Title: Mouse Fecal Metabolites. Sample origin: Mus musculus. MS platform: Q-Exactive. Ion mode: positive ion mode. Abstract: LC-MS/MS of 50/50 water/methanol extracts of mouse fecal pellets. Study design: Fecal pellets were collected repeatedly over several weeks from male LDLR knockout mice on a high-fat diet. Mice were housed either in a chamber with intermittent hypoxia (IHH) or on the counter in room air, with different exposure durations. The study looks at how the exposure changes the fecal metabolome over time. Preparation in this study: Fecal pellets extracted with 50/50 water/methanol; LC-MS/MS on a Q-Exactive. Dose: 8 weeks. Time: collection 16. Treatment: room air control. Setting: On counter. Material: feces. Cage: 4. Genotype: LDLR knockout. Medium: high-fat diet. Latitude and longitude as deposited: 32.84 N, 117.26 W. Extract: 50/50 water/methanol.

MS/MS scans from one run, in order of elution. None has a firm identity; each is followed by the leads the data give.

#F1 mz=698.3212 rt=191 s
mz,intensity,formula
698.3214,22,precursor
573.2369,15,C28H37N4O7S+
451.1735,32,
450.1694,100,
408.1587,10,C19H26N3O5S+
325.1539,16,
301.1536,22,
284.1502,12,
283.1434,25,
180.1020,16,C10H14NO2+
Which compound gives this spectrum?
C35H48N5O8S+; most likely C35H47N5O8S as [M+H]+. No structure assigned. Class: Tetrapyrroles and derivatives.

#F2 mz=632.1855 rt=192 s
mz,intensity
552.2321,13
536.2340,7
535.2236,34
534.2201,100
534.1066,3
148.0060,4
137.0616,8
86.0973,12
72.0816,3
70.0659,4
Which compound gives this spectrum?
Neutral losses: SO3 to 552.2321. By mass alone: 86.0973 C5H12N+. No confident formula. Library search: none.

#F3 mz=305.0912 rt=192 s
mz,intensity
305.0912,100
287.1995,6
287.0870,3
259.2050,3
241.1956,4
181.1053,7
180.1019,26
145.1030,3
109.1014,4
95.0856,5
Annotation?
By mass alone: 109.1014 C8H13+, 95.0856 C7H11+. No confident formula. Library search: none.

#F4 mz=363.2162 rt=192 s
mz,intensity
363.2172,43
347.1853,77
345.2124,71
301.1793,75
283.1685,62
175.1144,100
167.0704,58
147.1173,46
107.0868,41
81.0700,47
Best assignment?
Ion formula C21H31O5+; adduct and structure open. A better scan would help confirm this.

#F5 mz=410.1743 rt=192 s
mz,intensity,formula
410.1733,15,precursor
288.1216,8,C16H18NO4+
287.1142,11,C16H17NO4+•
286.1622,11,
285.1590,51,C17H21N2O2+
244.1522,17,
243.1489,100,C15H19N2O+
231.1492,5,C14H19N2O+
Identity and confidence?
Ion formula probably C19H28N3O5S+.

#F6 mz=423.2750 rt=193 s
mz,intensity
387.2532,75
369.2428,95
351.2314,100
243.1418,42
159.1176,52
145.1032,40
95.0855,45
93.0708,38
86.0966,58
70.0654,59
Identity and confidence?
Neutral losses: 2 H2O to 387.2532, 3 H2O to 369.2428. By mass alone: 159.1176 C12H15+, 95.0855 C7H11+, 93.0708 C7H9+, 86.0966 C5H12N+, 70.0654 C4H8N+. No confident formula. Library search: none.

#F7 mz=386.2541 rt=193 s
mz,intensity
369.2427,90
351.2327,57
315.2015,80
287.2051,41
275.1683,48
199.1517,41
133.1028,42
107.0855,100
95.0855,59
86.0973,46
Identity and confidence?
Ion formula C20H36NO6+; adduct and structure open. A better scan would help confirm this.

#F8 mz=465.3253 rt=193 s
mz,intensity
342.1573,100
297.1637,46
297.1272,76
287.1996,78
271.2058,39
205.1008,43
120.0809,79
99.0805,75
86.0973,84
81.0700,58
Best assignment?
By mass alone: 120.0809 C8H10N+, 86.0973 C5H12N+, 81.0700 C6H9+. No confident formula. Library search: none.

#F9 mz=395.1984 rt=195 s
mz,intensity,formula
395.1967,43,precursor
331.1897,8,
273.1315,10,
272.1266,75,C16H18NO3+
271.1198,100,C16H17NO3+•
226.1264,8,
137.0618,9,
126.0235,6,
124.0759,18,C7H10NO+
120.0810,7,C8H10N+
What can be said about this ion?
Ion formula probably C23H27N2O4+.

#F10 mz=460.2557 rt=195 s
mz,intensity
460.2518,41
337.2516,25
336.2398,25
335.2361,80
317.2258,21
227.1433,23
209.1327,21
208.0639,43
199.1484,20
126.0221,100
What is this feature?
No confident formula. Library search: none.

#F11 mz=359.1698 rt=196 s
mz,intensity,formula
297.1795,23,
296.1762,100,C20H24O2+•
249.1634,24,C19H21+
235.1725,22,
235.1511,35,C15H23S+
195.1172,48,C15H15+
189.1641,16,C14H21+
188.0709,18,
149.1325,21,C11H17+
126.0221,26,
Best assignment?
Ion formula probably C21H27O3S+.

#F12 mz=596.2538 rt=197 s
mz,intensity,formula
463.2704,32,
462.2670,95,C22H40NO9+
338.2551,19,
337.2517,69,C24H33O+
319.2412,34,C24H31+
227.1430,31,C16H19O+
209.1324,32,C16H17+
208.0638,31,C7H14NO4S+
199.1483,17,C15H19+
126.0220,100,C2H8NO3S+
Annotation?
[M+H]+ of C26H45NO10S2; a weak lead is 3-Sulfocholyltaurine, CC(CCC(=O)NCCS(=O)(=O)O)C1CCC2C3C(O)CC4CC(OS(=O)(=O)O)CCC4(C)C3CC(O)C12C or something close to it. Class: Steroids and steroid derivatives.
Possible structures for C26H45NO10S2 [M+H]+ (probability): 3-Sulfocholyltaurine, CC(CCC(=O)NCCS(=O)(=O)O)C1CCC2C3C(O)CC4CC(OS(=O)(=O)O)CCC4(C)C3CC(O)C12C, p=0.40; CC(CCC(=O)NCCS(=O)(=O)O)C1CCC2C3C(OS(=O)(=O)O)CC4CC(O)CCC4(C)C3CC(O)C12C, p=0.13; CC(CCC(=O)NCCS(=O)(=O)O)C1CCC2C3C(OS(=O)(=O)O)C(O)C4CC(O)CCC4(C)C3CCC12C, p=0.06; not listed, p=0.41

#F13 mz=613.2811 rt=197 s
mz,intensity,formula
498.2886,16,C23H48NO6S2+
480.2775,33,C22H42NO10+
463.2705,32,
462.2672,100,C22H40NO9+
337.2518,53,
319.2413,25,
227.1430,18,C16H19O+
209.1325,16,
208.0638,18,C7H14NO4S+
126.0220,51,C2H8NO3S+
Which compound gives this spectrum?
[M+NH4]+ of C26H45NO10S2; a weak lead is 3-Sulfocholyltaurine, CC(CCC(=O)NCCS(=O)(=O)O)C1CCC2C3C(O)CC4CC(OS(=O)(=O)O)CCC4(C)C3CC(O)C12C or something close to it. Class: Steroids and steroid derivatives.
Possible structures for C26H45NO10S2 [M+NH4]+ (probability): 3-Sulfocholyltaurine, CC(CCC(=O)NCCS(=O)(=O)O)C1CCC2C3C(O)CC4CC(OS(=O)(=O)O)CCC4(C)C3CC(O)C12C, p=0.28; CC(CCC(=O)NCCS(=O)(=O)O)C1CCC2C3C(OS(=O)(=O)O)CC4CC(O)CCC4(C)C3CC(O)C12C, p=0.14; CC(CCC(=O)NCCS(=O)(=O)O)C1CCC2C3C(O)CC4CC(O)CCC4(C)C3CC(OS(=O)(=O)O)C12C (in silico), p=0.03; not listed, p=0.55

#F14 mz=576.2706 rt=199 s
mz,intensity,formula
462.2672,100,C26H40NO4S+
378.2789,21,C26H36NO+
337.2520,65,C24H33O+
335.2364,28,C24H31O+
319.2415,33,C24H31+
227.1431,32,C16H19O+
209.1326,27,C16H17+
208.0641,25,C7H14NO4S+
126.0221,77,C2H8NO3S+
108.0477,50,C3H10NOS+
What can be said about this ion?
Ion formula probably C27H46NO8S2+.

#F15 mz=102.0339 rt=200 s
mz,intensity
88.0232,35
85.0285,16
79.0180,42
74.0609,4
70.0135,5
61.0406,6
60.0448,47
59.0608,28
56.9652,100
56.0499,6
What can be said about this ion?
No confident formula. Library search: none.

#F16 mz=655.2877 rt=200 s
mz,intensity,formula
480.2776,26,
463.2710,29,
462.2671,100,
338.2551,11,
337.2520,46,
319.2416,20,
227.1431,14,C16H19O+
209.1325,12,
208.0640,15,C7H14NO4S+
126.0221,36,C2H8NO3S+
What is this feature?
C28H51N2O11S2+; most likely C28H47NO11S2 as [M+NH4]+. No structure assigned. Class: Steroids and steroid derivatives.

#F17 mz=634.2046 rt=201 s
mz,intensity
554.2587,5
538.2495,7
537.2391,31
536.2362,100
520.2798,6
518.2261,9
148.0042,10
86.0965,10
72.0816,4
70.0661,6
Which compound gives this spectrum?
By mass alone: 86.0965 C5H12N+, 70.0661 C4H8N+. No confident formula. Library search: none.

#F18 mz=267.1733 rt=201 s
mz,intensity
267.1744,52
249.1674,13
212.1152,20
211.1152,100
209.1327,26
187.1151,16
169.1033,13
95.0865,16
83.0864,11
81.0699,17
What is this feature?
Ion formula C19H23O+; adduct and structure open. A better scan would help confirm this. Much of the strong signal is not assigned to this ion.

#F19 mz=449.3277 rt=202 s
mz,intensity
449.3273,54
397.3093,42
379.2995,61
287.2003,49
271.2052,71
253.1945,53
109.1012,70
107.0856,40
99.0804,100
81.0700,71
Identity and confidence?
By mass alone: 109.1012 C8H13+, 107.0856 C8H11+, 81.0700 C6H9+. No confident formula. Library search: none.

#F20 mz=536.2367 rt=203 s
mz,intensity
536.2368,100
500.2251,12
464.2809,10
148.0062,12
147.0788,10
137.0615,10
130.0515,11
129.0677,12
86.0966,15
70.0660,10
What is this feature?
By mass alone: 86.0966 C5H12N+, 70.0660 C4H8N+. No confident formula. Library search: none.

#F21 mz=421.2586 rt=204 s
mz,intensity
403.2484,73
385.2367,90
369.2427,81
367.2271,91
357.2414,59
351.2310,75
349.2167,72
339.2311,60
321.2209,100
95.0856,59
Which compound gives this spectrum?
Neutral losses: H2O to 403.2484, 2 H2O to 385.2367, 3 H2O to 367.2271, CH2O2 + H2O to 357.2414. By mass alone: 95.0856 C7H11+. No confident formula. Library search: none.

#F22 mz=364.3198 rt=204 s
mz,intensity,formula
364.3207,100,precursor
329.2167,10,
272.2578,14,C16H34NO2+
267.1736,7,
256.2642,7,C16H34NO+
159.1170,6,C12H15+
95.0855,6,C7H11+
91.0542,35,C7H7+
81.0700,8,C6H9+
58.0655,10,C3H8N+
What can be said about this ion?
Ion formula probably C23H42NO2+.
Possible structures (probability): benzoxonium chloride, CCCCCCCCCCCC[N+](CCO)(CCO)Cc1ccccc1 as [M]+, p=0.30; Terminaline, CC(C1CCC2C3CCC4C(O)C(O)CCC4(C)C3CCC21C)N(C)C as [M+H]+, p=0.05; CCCCCC(O)C=CC1C(O)CC2CC(=CCCCCNCC)CC21 as [M+H]+, p=0.04; not listed, p=0.61

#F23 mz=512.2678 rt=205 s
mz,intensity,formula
351.2375,11,
323.2420,12,
208.0674,14,
137.0603,14,C8H9O2+
126.0221,100,C2H8NO3S+
109.1026,12,
107.0867,12,C8H11+
95.0865,12,C7H11+
93.0710,11,C7H9+
86.0974,12,C5H12N+
What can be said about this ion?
C26H42NO7S+; most likely C26H41NO7S as [M+H]+. No structure assigned. Class: Steroids and steroid derivatives.

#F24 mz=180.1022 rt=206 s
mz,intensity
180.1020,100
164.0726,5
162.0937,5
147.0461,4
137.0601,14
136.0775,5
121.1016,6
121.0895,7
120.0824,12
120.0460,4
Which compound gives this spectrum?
Ion formula C10H14NO2+; adduct and structure open. A better scan would help confirm this.

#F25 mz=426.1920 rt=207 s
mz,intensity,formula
426.1933,14,precursor
301.1797,26,C19H25O3+
283.1689,15,C19H23O2+
205.1253,10,C10H21O2S+
203.1070,18,C13H15O2+
166.0882,13,
165.0910,100,C10H13O2+
149.0962,11,C10H13O+
126.0237,16,
109.1014,12,C8H13+
Annotation?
Ion formula probably C21H32NO6S+. A better scan would help confirm this.

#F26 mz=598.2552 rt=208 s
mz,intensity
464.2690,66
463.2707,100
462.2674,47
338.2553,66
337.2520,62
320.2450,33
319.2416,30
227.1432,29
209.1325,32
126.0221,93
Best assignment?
No confident formula. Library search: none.

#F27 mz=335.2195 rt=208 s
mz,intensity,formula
305.2106,64,C19H29O3+
289.2154,100,C19H29O2+
287.1998,47,C19H27O2+
271.2095,71,
259.2051,82,C18H27O+
208.0970,77,
164.0705,91,
138.0933,48,
109.1012,46,C8H13+
95.0855,54,C7H11+
Identity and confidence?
C20H31O4+; most likely C20H30O4 as [M+H]+. No structure assigned.

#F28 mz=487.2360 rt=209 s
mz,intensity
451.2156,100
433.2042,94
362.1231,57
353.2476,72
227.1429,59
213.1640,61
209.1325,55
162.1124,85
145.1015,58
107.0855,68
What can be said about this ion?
Neutral losses: 2 H2O to 451.2156, 3 H2O to 433.2042. By mass alone: 145.1015 C11H13+, 107.0855 C8H11+. No confident formula. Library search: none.

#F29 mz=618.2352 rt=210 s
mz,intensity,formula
538.2819,5,C26H45NNaO7S+
521.2745,8,
520.2708,26,C26H43NNaO6S+
503.2632,6,
502.2597,18,
485.2526,6,
484.2491,17,
396.2596,7,
395.2559,28,
148.0040,100,
Which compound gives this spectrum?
[M+Na]+ of C26H45NO10S2; a weak lead is 3-Sulfocholyltaurine, CC(CCC(=O)NCCS(=O)(=O)O)C1CCC2C3C(O)CC4CC(OS(=O)(=O)O)CCC4(C)C3CC(O)C12C or something close to it. Class: Steroids and steroid derivatives.
Possible structures for C26H45NO10S2 [M+Na]+ (probability): 3-Sulfocholyltaurine, CC(CCC(=O)NCCS(=O)(=O)O)C1CCC2C3C(O)CC4CC(OS(=O)(=O)O)CCC4(C)C3CC(O)C12C, p=0.14; CC(CCC(=O)NCCS(=O)(=O)O)C1CCC2C3C(OS(=O)(=O)O)CC4CC(O)CCC4(C)C3CC(O)C12C, p=0.09; CC(CCC(=O)NCCS(=O)(=O)O)C1CCC2C3C(OS(=O)(=O)O)C(O)C4CC(O)CCC4(C)C3CCC12C, p=0.07; not listed, p=0.70

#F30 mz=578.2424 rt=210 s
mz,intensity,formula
463.2693,32,
462.2672,100,C22H40NO9+
337.2519,66,C24H33O+
319.2414,34,C24H31+
227.1434,25,C16H19O+
209.1327,25,C16H17+
208.0642,24,C7H14NO4S+
159.1168,23,C12H15+
126.0220,94,C2H8NO3S+
86.0965,20,C5H12N+
Best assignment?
[M+H-H2O]+ of C26H45NO10S2; a weak lead is 3-Sulfocholyltaurine, CC(CCC(=O)NCCS(=O)(=O)O)C1CCC2C3C(O)CC4CC(OS(=O)(=O)O)CCC4(C)C3CC(O)C12C or something close to it. Class: Steroids and steroid derivatives.
Possible structures (probability): 3-Sulfocholyltaurine, CC(CCC(=O)NCCS(=O)(=O)O)C1CCC2C3C(O)CC4CC(OS(=O)(=O)O)CCC4(C)C3CC(O)C12C as [M+H-H2O]+, p=0.20; CC(CCC(=O)NCCS(=O)(=O)O)C1CCC2C3C(OS(=O)(=O)O)CC4CC(O)CCC4(C)C3CC(O)C12C as [M+H-H2O]+, p=0.07; CC(CCC(=O)NCCS(=O)(=O)O)C1CCC2C3C(O)C=C4CC(OS(=O)(=O)O)CCC4(C)C3CCC12C as [M+H]+, p=0.06; not listed, p=0.67
